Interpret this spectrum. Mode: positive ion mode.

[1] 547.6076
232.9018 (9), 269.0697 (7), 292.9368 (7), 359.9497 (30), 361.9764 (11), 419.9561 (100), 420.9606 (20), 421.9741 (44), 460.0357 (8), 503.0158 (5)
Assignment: Reads as inorganic or metal-containing ion. It comes off at 7.2 min.

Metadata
Organism: Fungi
Acquired on: amaZon X
Preparation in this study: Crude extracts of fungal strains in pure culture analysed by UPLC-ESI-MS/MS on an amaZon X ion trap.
Setting: root endosphere isolate
Method: UPLC-ESI-MS/MS, amaZon X
Material: crude extract of pure fungal culture
Project: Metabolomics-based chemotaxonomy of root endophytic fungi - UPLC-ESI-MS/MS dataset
Keywords: Endophytes, Fungi
